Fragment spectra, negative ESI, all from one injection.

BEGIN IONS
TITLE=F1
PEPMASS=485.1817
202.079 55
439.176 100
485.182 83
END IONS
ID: Tentative composition C26H29O9-. Estimated probability 0.84.
Peak assignments: 439.176 C25H27O7-; 485.182 C26H29O9- precursor

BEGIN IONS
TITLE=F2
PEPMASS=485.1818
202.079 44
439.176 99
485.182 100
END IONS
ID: Tentative composition C26H29O9-. Estimated probability 0.84.
Peak assignments: 439.176 C25H27O7-; 485.182 C26H29O9- precursor

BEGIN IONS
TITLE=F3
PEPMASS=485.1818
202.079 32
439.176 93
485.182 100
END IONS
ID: Tentative composition C26H29O9-. Estimated probability 0.84.
Peak assignments: 439.176 C25H27O7-; 485.182 C26H29O9- precursor

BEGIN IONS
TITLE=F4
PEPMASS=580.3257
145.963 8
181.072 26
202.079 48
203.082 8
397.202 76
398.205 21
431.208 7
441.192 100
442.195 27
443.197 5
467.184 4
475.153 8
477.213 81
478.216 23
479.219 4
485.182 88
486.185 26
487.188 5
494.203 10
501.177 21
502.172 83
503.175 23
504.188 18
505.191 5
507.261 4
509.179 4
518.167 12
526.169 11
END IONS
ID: Ion formula C27H51NO10P-; adduct and structure open. This scan alone may not settle the call.

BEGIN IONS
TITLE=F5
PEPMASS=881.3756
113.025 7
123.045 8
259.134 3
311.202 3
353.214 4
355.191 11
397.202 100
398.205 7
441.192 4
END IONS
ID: Fragments with one fitting formula: 123.045 C7H7O2-, 113.025 C5H5O3-.

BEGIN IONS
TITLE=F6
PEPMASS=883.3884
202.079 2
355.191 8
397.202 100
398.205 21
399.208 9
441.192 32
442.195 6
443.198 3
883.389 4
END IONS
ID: Tentative composition C50H59O14-. Estimated probability 0.76.
Peak assignments: 355.191 C22H27O4-; 397.202 C24H29O5-; 441.192 C25H29O7-; 883.389 C50H59O14- precursor

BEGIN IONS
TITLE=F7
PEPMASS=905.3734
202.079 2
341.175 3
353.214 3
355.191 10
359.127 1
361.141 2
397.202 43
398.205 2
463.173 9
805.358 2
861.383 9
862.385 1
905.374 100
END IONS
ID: Tentative composition C50H58NaO14-. This ion alone may not settle the call. Estimated probability 0.75.
Peak assignments: 341.175 C21H25O4-; 355.191 C22H27O4-; 397.202 C24H29O5-; 463.173 C25H28NaO7-; 861.383 C49H58NaO12-; 905.374 C50H58NaO14- precursor

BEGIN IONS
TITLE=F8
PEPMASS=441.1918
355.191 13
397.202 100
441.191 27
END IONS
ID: Ion formula C25H29O7-; adduct and structure open. Estimated probability 1.00.
Peak assignments: 355.191 C22H27O4-; 397.202 C24H29O5-; 441.191 C25H29O7- precursor

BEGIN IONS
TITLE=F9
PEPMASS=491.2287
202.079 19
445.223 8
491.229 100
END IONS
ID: Tentative composition C26H35O9-. Estimated probability 0.83.
Peak assignments: 445.223 C25H33O7-; 491.229 C26H35O9- precursor

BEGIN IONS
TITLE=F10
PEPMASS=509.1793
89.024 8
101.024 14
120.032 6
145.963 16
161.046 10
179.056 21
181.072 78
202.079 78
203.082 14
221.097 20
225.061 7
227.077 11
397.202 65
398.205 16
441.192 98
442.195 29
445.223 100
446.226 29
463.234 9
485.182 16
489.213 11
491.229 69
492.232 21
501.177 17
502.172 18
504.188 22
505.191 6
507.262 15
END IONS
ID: Likely formula C25H30O7 ([M-H+HCOONa]-, ion C26H30NaO9-). This ion alone may not settle the call. Estimated probability 0.83.
Peak assignments: 89.024 C3H5O3-; 101.024 C4H5O3-; 161.046 C6H9O5-; 179.056 C6H11O6-; 181.072 C6H13O6-; 221.097 C16H13O-; 225.061 C7H13O8-; 227.077 C7H15O8-; 397.202 C24H29O5-; 441.192 C25H29O7-; 485.182 C26H29O9-

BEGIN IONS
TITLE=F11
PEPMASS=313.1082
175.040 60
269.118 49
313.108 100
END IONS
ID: Likely formula C18H18O5 ([M-H]-, ion C18H17O5-). Estimated probability 0.91.
Peak assignments: 175.040 C10H7O3-; 269.118 C17H17O3-; 313.108 C18H17O5- precursor

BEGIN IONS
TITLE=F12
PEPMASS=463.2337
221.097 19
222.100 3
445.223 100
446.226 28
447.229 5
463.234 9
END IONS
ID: Ion formula C25H35O8-; adduct and structure open. This scan alone may not settle the call. Estimated probability 0.98.
Peak assignments: 221.097 C16H13O-; 445.223 C25H33O7-; 463.234 C25H35O8- precursor

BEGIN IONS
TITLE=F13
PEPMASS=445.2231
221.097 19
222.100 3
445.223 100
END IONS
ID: Likely formula C25H34O7 ([M-H]-, ion C25H33O7-). This scan alone may not settle the call. Estimated probability 0.82.
Candidates for C25H34O7 [M-H]-, with the chance of each: COC(=O)C1CC2=CC(=O)CCC2(C)C23OC2CC2(C)C(CCC2(O)CCC(=O)O)C13C, p=0.25; COC(=O)C1C=C2CC(=O)CCC2(C)C23OC2CC2(C)C(CCC2(O)CCC(=O)O)C13C, p=0.03; none of these, p=0.72
Peak assignments: 221.097 C16H13O-; 445.223 C25H33O7- precursor

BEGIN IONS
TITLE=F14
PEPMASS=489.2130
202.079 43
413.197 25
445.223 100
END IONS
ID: Tentative composition C26H33O9-. Estimated probability 0.66.
Peak assignments: 413.197 C24H29O6-; 445.223 C25H33O7-

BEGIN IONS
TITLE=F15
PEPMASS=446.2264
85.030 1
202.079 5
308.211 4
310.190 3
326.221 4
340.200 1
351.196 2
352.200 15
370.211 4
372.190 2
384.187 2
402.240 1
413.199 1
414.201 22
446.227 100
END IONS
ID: Ion formula C25H33O7-; adduct and structure open. What was isolated is the M+1 isotope of that ion.

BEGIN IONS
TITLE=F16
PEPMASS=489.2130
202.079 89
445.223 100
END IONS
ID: Tentative composition C26H33O9-. Estimated probability 0.66.
Peak assignments: 445.223 C25H33O7-

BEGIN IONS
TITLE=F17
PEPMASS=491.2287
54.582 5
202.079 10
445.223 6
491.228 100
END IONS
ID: Tentative composition C26H35O9-. Estimated probability 0.83.
Peak assignments: 445.223 C25H33O7-; 491.228 C26H35O9- precursor

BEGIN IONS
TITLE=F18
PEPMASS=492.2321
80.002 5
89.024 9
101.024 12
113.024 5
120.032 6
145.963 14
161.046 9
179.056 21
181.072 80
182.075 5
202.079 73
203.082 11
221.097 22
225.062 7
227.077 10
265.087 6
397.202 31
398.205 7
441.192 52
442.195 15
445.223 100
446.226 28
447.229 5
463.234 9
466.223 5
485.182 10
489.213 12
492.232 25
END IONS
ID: Tentative composition C26H35O9-. What was isolated is the M+1 isotope of that ion. Estimated probability 0.87.

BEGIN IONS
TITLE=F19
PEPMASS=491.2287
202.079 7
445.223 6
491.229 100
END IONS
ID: Tentative composition C26H35O9-. Estimated probability 0.83.
Peak assignments: 445.223 C25H33O7-; 491.229 C26H35O9- precursor
